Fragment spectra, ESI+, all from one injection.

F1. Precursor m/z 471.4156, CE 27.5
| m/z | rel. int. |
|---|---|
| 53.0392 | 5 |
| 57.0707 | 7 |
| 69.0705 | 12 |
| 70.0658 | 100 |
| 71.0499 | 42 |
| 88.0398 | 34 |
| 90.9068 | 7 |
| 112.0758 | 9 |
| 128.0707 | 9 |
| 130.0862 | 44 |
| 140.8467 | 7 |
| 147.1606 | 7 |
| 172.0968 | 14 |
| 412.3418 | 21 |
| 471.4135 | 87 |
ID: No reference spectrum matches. Ranked ion formulas (unconfirmed): C27H55N2O4+, score 0.79. Top candidate: [M+H]+ of C27H54N2O4. Assuming C27H55N2O4+: peaks explained: 172.0968 C8H14NO3+, 130.0862 C6H12NO2+, 128.0707 C6H10NO2+, 112.0758 C6H10NO+, 88.0398 C3H6NO2+, 71.0499 C4H7O+, 70.0658 C4H8N+, 69.0705 C5H9+, 57.0707 C4H9+, 53.0392 C4H5+.

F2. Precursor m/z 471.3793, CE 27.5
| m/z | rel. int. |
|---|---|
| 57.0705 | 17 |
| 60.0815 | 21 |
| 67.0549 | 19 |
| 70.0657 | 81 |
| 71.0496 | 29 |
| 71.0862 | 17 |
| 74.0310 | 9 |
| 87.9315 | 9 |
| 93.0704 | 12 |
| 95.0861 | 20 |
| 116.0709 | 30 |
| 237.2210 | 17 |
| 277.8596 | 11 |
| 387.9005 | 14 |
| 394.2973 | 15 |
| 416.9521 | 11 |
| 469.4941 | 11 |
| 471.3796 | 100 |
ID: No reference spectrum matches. Ranked ion formulas (unconfirmed): C26H51N2O5+, score 0.89. Assuming C26H51N2O5+: main product ions: 394.2973 C23H40NO4+, 237.2210 C16H29O+, 116.0709 C5H10NO2+, 95.0861 C7H11+, 93.0704 C7H9+, 71.0862 C5H11+, 71.0496 C4H7O+, 70.0657 C4H8N+, 67.0549 C5H7+, 60.0815 C3H10N+, 57.0705 C4H9+.

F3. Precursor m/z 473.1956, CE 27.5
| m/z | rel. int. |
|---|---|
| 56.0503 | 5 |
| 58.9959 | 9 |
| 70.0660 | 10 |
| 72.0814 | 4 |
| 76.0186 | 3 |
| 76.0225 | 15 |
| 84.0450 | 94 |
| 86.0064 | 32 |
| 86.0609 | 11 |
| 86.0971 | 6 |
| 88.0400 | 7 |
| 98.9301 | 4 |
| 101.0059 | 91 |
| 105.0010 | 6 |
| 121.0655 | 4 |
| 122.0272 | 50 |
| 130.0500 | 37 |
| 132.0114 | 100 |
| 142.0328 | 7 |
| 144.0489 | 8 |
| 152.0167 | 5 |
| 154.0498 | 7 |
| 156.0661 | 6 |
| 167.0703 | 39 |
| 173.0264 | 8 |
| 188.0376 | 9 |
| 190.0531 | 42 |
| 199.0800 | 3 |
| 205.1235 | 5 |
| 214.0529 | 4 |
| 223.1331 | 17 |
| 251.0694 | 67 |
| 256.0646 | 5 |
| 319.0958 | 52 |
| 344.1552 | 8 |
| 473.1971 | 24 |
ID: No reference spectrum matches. Formula: undetermined. Fragments with one fitting formula: 156.0661 C7H10NO3+, 154.0498 C7H8NO3+, 130.0500 C5H8NO3+, 88.0400 C3H6NO2+, 86.0971 C5H12N+, 84.0450 C4H6NO+. Commonly read as 84.0450 (glutamate or glutamine fragment), though other structures fit.

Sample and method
Organism listed for the study: Marchantia polymorpha
MS platform: Q Exactive
Dataset: Reference metabolome of Marchantia polymorpha, several tissues, redundant spectra removed
